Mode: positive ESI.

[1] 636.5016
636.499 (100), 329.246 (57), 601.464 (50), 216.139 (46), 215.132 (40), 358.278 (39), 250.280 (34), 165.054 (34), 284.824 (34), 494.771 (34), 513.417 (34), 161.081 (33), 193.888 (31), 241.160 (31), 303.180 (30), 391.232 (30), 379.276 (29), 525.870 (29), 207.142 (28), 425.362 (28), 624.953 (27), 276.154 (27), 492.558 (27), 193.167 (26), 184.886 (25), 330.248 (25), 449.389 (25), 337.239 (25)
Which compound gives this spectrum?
Ion formula probably C34H70NO9+. Another ion of the same compound would help confirm this. Observed at 508 s.

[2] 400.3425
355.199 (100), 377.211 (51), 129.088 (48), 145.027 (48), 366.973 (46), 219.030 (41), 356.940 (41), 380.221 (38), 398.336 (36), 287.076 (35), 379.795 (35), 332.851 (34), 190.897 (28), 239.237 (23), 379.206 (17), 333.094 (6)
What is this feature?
Ion formula probably C23H46NO4+. A better scan would help confirm this. Much of the strong signal is not assigned to this ion. Observed at 511 s.

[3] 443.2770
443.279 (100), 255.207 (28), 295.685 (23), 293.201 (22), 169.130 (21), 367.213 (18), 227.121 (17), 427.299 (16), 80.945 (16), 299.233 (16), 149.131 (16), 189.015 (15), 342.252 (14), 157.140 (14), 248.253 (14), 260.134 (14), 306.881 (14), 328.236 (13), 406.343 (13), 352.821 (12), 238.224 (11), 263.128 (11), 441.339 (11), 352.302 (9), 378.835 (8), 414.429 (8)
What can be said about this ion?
Ion formula probably C25H40NaO5+. Another ion of the same compound would help confirm this. Observed at 512 s.

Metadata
Source: Homo sapiens
Instrument: maXis
Material: skin swab, Armpit
Time: week 9
Method: C18 positive ESI, maXis Q-TOF
Clinical group: healthy
Treatment: personal products resumed
Title: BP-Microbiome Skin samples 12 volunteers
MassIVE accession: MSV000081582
